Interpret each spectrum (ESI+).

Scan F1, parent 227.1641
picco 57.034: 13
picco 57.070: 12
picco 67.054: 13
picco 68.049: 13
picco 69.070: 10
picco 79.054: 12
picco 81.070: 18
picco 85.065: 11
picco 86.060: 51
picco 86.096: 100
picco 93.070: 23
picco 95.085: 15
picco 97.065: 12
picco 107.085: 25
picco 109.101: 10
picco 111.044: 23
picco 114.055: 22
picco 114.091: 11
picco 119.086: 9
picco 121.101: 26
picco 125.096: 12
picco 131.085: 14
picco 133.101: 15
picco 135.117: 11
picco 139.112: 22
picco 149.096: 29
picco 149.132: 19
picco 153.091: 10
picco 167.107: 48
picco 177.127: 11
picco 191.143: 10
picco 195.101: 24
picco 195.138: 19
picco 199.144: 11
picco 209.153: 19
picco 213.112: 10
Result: Neutral losses: H2O to 209.153, CH4O to 195.138. Small ions: 149.132 C11H17+, 135.117 C10H15+, 109.101 C8H13+, 107.085 C8H11+, 97.065 C6H9O+, 95.085 C7H11+, 93.070 C7H9+, 81.070 C6H9+, 79.054 C6H7+, 69.070 C5H9+, 67.054 C5H7+, 57.070 C4H9+, 57.034 C3H5O+. It comes off at 190 s.

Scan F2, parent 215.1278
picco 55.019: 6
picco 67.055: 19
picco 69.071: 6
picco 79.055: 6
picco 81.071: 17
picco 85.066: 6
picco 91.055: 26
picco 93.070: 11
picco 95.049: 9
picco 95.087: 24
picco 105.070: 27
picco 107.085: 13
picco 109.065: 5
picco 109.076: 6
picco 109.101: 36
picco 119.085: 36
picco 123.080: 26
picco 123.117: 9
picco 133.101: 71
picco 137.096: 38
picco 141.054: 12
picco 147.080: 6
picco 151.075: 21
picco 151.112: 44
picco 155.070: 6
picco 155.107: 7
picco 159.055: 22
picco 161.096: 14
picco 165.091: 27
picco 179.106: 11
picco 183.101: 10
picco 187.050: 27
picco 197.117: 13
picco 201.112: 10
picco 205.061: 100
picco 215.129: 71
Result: Neutral losses: H2O to 197.117, 2 H2O to 179.106, 3 H2O to 161.096, CH2O2 + H2O to 151.112. Small ions: 151.112 C10H15O+, 123.117 C9H15+, 109.101 C8H13+, 109.076 C6H9N2+, 107.085 C8H11+, 95.049 C6H7O+, 93.070 C7H9+. It comes off at 174 s.

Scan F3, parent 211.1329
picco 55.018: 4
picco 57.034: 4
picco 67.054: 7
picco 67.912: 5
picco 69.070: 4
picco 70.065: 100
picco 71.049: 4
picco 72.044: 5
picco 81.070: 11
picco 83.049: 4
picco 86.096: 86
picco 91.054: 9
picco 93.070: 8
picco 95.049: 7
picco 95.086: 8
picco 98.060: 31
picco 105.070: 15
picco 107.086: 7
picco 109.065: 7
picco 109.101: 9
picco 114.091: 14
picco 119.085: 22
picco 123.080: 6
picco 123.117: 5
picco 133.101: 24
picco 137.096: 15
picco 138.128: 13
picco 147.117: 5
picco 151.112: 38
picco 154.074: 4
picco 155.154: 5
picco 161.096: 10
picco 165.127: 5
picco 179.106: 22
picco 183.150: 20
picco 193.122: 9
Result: Neutral losses: CH4O to 179.106, C2H4O2 to 151.112. Small ions: 151.112 C10H15O+, 147.117 C11H15+, 138.128 C9H16N+, 133.101 C10H13+, 119.085 C9H11+, 109.101 C8H13+, 107.086 C8H11+, 105.070 C8H9+, 95.086 C7H11+, 95.049 C6H7O+, 93.070 C7H9+, 91.054 C7H7+, 86.096 C5H12N+, 81.070 C6H9+, 67.054 C5H7+. It comes off at 190 s.

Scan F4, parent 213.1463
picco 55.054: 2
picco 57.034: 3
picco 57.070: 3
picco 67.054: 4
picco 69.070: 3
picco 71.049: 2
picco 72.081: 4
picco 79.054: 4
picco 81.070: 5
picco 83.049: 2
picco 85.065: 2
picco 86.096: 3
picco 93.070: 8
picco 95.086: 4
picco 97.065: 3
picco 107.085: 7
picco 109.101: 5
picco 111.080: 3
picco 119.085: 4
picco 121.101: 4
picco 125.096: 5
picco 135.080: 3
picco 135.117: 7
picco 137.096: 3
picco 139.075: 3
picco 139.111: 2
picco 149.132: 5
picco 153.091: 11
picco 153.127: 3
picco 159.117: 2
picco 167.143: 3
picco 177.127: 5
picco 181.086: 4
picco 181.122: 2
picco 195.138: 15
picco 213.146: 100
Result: Small ions: 57.070 C4H9+. It comes off at 189 s.

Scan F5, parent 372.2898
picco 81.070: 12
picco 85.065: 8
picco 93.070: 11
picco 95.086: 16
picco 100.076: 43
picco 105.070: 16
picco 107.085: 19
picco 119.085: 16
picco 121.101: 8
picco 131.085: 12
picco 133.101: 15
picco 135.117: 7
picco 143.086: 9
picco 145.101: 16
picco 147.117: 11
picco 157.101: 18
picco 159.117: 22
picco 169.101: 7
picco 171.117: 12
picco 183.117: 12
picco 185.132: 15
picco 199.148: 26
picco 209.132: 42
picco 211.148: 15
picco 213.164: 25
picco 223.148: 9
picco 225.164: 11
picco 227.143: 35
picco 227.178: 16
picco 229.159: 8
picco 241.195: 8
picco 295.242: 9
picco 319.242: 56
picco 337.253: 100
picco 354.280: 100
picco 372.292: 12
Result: [M+H-2H2O]+ of C24H41NO4; a weak lead is CC(CCC(N)=O)C1CCC2C3C(O)CC4CC(O)CCC4(C)C3CC(O)C12C or something close to it. (p = 0.52). It comes off at 191 s.
Peak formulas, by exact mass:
81.070 = C6H9+
85.065 = C5H9O+
93.070 = C7H9+
95.086 = C7H11+
100.076 = C5H10NO+
105.070 = C8H9+
107.085 = C8H11+
119.085 = C9H11+
131.085 = C10H11+
133.101 = C10H13+
135.117 = C10H15+
143.086 = C11H11+
145.101 = C11H13+
147.117 = C11H15+
157.101 = C12H13+
159.117 = C12H15+
169.101 = C13H13+
171.117 = C13H15+
183.117 = C14H15+
185.132 = C14H17+
199.148 = C15H19+
211.148 = C16H19+
213.164 = C16H21+
225.164 = C17H21+
227.143 = C16H19O+
227.178 = C17H23+
229.159 = C16H21O+
241.195 = C18H25+
295.242 = C22H31+ (loss of C2H7NO2)
319.242 = C24H31+ (loss of 2 H2O + NH3)
337.253 = C24H33O+ (loss of H2O + NH3)
354.280 = C24H36NO+ (loss of H2O)
372.292 = precursor
Candidates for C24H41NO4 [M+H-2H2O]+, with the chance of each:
CC(CCC(N)=O)C1CCC2C3C(O)CC4CC(O)CCC4(C)C3CC(O)C12C, p=0.38
other, p=0.62

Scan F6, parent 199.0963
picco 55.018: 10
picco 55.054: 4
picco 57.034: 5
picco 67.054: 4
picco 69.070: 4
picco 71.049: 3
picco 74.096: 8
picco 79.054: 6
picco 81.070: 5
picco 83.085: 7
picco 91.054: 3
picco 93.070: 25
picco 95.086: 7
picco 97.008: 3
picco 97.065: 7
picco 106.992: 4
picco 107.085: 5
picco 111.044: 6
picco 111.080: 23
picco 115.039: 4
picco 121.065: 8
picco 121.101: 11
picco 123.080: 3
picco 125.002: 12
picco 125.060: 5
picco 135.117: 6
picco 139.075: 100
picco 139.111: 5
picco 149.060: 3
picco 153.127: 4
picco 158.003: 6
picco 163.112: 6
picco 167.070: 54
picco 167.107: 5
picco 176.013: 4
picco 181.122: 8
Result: Ion C10H15O4+, likely [M+H]+ of C10H14O4; structure open. (p = 0.86). It comes off at 177 s.
Peak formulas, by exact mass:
55.018 = C3H3O+
57.034 = C3H5O+
69.070 = C5H9+
79.054 = C6H7+
81.070 = C6H9+
83.085 = C6H11+
93.070 = C7H9+
95.086 = C7H11+
97.065 = C6H9O+
107.085 = C8H11+ (loss of C2H4O4)
111.044 = C6H7O2+ (loss of C4H8O2)
111.080 = C7H11O+ (loss of C3H4O3)
121.065 = C8H9O+ (loss of C2H6O3)
125.060 = C7H9O2+ (loss of C3H6O2)
139.075 = C8H11O2+ (loss of C2H4O2)
167.070 = C9H11O3+ (loss of CH4O)

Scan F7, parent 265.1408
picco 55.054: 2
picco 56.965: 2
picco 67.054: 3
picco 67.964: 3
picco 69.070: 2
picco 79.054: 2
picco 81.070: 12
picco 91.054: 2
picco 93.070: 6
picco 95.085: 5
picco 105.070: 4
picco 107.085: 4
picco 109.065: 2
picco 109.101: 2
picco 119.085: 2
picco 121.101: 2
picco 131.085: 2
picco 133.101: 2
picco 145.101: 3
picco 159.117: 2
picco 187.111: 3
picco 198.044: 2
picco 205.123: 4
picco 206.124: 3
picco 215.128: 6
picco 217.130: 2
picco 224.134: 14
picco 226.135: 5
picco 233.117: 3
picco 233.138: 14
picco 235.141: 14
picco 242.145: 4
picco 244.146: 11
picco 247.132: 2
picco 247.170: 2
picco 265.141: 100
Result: Ion formula C13H22NaO4+; adduct and structure open. Another ion of the same compound would help confirm this. It comes off at 190 s.

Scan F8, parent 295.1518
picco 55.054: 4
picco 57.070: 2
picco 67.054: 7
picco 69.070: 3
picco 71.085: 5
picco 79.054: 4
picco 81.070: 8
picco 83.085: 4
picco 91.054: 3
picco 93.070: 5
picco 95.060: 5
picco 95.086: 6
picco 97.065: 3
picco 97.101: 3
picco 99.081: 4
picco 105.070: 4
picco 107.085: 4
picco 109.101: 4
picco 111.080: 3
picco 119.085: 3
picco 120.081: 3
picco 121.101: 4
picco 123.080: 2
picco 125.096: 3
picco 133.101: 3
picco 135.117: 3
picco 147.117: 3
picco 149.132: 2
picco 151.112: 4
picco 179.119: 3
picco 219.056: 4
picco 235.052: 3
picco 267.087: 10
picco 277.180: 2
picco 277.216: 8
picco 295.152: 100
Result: Small ions: 151.112 C10H15O+, 149.132 C11H17+, 135.117 C10H15+, 133.101 C10H13+, 120.081 C8H10N+, 119.085 C9H11+, 111.080 C7H11O+, 109.101 C8H13+, 107.085 C8H11+, 105.070 C8H9+, 99.081 C6H11O+, 97.101 C7H13+, 97.065 C6H9O+, 95.086 C7H11+, 95.060 C5H7N2+, 93.070 C7H9+, 91.054 C7H7+, 83.085 C6H11+, 81.070 C6H9+, 79.054 C6H7+, 71.085 C5H11+, 69.070 C5H9+, 67.054 C5H7+, 57.070 C4H9+, 55.054 C4H7+. It comes off at 186 s.

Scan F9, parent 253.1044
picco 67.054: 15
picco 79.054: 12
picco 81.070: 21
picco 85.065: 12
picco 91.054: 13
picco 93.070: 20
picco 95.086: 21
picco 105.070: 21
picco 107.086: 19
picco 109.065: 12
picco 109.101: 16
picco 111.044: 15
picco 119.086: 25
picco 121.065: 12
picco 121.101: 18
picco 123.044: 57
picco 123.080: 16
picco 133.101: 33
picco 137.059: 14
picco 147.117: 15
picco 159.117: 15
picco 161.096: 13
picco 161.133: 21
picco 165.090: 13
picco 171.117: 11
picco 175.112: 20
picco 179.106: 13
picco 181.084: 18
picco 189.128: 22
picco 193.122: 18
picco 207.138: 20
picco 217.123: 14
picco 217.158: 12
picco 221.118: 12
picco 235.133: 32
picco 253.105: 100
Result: Ion C11H18NaO5+, likely [M+Na]+ of C11H18O5; structure open. Another ion of the same compound would help confirm this. (p = 0.89). It comes off at 179 s.
Peak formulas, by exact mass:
67.054 = C5H7+
79.054 = C6H7+
81.070 = C6H9+
85.065 = C5H9O+
91.054 = C7H7+
93.070 = C7H9+
95.086 = C7H11+
105.070 = C8H9+
107.086 = C8H11+
109.065 = C7H9O+
109.101 = C8H13+
111.044 = C6H7O2+
119.086 = C9H11+
121.065 = C8H9O+
123.044 = C7H7O2+
123.080 = C8H11O+
133.101 = C10H13+
137.059 = C8H9O2+
161.096 = C11H13O+ (loss of H5NaO4)
165.090 = C10H13O2+ (loss of CH5NaO3)
179.106 = C11H15O2+ (loss of H3NaO3)
181.084 = C8H14NaO3+ (loss of C3H4O2)
253.105 = precursor

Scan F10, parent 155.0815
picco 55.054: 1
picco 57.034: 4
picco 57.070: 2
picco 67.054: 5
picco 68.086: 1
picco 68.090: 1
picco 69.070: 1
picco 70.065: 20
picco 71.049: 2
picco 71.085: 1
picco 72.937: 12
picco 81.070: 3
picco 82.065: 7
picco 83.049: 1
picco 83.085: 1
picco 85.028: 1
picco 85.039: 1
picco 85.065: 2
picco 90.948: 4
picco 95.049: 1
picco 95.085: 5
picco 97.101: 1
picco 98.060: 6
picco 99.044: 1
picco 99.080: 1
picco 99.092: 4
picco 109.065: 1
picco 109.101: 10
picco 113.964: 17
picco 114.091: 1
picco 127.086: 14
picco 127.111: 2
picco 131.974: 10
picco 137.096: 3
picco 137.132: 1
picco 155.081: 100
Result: [M+H]+ of C7H10N2O2; probably Cyclo-prolylglycine, O=C1NCC(=O)N2CCCC12 or a near isomer. (p = 0.72). It comes off at 192 s.
Peak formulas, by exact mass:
55.054 = C4H7+
57.034 = C3H5O+ (loss of C4H6N2O)
57.070 = C4H9+ (loss of C3H2N2O2)
67.054 = C5H7+ (loss of C2H4N2O2)
69.070 = C5H9+ (loss of C2H2N2O2)
70.065 = C4H8N+ (loss of C3H3NO2)
71.049 = C4H7O+ (loss of C3H4N2O)
71.085 = C5H11+ (loss of C2N2O2)
81.070 = C6H9+ (loss of CH2N2O2)
82.065 = C5H8N+ (loss of C2H3NO2)
83.085 = C6H11+ (loss of CN2O2)
85.065 = C5H9O+ (loss of C2H2N2O)
95.049 = C6H7O+ (loss of CH4N2O)
98.060 = C5H8NO+ (loss of C2H3NO)
99.044 = C5H7O2+ (loss of C2H4N2)
99.092 = C5H11N2+ (loss of C2O2)
127.086 = C6H11N2O+ (loss of CO)
155.081 = precursor
Candidates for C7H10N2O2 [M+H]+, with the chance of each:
Cyclo-prolylglycine, O=C1NCC(=O)N2CCCC12, p=0.72
other, p=0.28

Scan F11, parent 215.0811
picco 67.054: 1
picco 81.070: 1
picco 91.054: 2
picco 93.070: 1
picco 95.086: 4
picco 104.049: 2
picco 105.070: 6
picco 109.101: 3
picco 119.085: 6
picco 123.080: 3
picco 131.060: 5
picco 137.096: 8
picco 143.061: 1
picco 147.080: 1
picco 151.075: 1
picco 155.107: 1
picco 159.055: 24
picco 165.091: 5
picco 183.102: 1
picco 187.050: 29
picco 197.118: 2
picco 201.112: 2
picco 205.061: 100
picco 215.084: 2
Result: [M+H-H2O]+ of C12H12N2O3: nalidixic acid, CCn1cc(C(=O)O)c(=O)c2ccc(C)nc21. Some main peaks are unassigned, so the spectrum may be mixed. It comes off at 178 s.

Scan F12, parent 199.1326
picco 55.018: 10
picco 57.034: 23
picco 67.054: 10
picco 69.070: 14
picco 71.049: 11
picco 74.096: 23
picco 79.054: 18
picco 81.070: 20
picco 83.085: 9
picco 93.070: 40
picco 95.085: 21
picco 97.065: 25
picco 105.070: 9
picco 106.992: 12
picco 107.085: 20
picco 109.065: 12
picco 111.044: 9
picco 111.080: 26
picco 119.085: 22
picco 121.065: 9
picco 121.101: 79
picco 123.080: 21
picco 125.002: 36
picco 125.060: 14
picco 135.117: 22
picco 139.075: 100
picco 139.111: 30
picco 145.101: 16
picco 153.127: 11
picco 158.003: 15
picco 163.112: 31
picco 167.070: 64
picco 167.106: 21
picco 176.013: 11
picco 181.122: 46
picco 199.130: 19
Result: Ion C11H19O3+, likely [M+H]+ of C11H18O3; structure open. (p = 0.78). It comes off at 175 s.
Peak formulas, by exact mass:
55.018 = C3H3O+
57.034 = C3H5O+
67.054 = C5H7+
69.070 = C5H9+
71.049 = C4H7O+
79.054 = C6H7+
81.070 = C6H9+
83.085 = C6H11+
93.070 = C7H9+
95.085 = C7H11+
97.065 = C6H9O+
105.070 = C8H9+ (loss of C3H10O3)
107.085 = C8H11+ (loss of C3H8O3)
109.065 = C7H9O+ (loss of C4H10O2)
111.044 = C6H7O2+ (loss of C5H12O)
111.080 = C7H11O+ (loss of C4H8O2)
119.085 = C9H11+ (loss of C2H8O3)
121.065 = C8H9O+ (loss of C3H10O2)
123.080 = C8H11O+ (loss of C3H8O2)
125.060 = C7H9O2+ (loss of C4H10O)
135.117 = C10H15+ (loss of CH2O2 + H2O)
139.075 = C8H11O2+ (loss of C3H8O)
139.111 = C9H15O+ (loss of C2H4O2)
145.101 = C11H13+ (loss of 3 H2O)
153.127 = C10H17O+ (loss of CH2O2)
163.112 = C11H15O+ (loss of 2 H2O)
167.106 = C10H15O2+ (loss of CH4O)
181.122 = C11H17O2+ (loss of H2O)

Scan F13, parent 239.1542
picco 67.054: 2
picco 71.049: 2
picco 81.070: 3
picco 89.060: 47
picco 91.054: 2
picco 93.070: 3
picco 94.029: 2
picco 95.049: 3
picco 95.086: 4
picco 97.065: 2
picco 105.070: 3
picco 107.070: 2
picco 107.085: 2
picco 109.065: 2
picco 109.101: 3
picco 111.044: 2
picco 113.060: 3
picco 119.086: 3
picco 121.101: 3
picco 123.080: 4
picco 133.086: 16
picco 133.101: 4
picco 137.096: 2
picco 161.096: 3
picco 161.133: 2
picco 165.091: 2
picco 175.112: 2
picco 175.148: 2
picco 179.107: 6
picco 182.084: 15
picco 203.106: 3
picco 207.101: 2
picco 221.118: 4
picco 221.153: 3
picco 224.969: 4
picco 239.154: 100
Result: Tentative composition C16H19N2+. It comes off at 181 s.

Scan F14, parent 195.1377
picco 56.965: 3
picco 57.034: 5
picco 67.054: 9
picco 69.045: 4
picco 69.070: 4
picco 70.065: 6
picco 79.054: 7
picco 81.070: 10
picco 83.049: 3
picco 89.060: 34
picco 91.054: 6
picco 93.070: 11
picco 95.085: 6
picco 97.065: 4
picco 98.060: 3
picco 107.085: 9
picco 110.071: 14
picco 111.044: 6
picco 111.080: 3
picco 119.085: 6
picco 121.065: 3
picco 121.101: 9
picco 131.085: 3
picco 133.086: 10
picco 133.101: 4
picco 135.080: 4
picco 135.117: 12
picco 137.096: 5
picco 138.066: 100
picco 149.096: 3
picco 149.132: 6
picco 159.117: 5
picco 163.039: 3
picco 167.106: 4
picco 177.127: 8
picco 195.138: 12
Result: Ion C12H19O2+, likely [M+H]+ of C12H18O2; structure open. It comes off at 188 s.

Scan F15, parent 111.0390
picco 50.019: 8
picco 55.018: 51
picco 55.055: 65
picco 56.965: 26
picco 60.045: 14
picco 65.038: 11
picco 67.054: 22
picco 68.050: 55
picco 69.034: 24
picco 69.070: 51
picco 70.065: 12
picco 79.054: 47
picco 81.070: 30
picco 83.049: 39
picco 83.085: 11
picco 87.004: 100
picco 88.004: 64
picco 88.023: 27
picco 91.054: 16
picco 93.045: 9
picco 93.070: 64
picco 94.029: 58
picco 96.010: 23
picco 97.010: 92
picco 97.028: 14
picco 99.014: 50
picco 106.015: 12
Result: Small ions: 60.045 C2H6NO+. It comes off at 182 s.

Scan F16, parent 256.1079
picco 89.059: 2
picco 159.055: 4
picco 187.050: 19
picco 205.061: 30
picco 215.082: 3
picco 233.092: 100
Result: Ion formula C14H14N3O2+; adduct and structure open. Another ion of the same compound would help confirm this. Some main peaks are unassigned, so the spectrum may be mixed. It comes off at 183 s.

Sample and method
Source given for the study: community of bacterial strains
Acquired on: Q Exactive Plus
Extract: ethyl acetate
Material: bacterial culture ethyl acetate extract
Medium: marine broth
Method: Q Exactive Plus, C18, positive mode
Setting: sponge inner cup
Project: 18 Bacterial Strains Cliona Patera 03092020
Tags: bacteria, marine, cliona patera
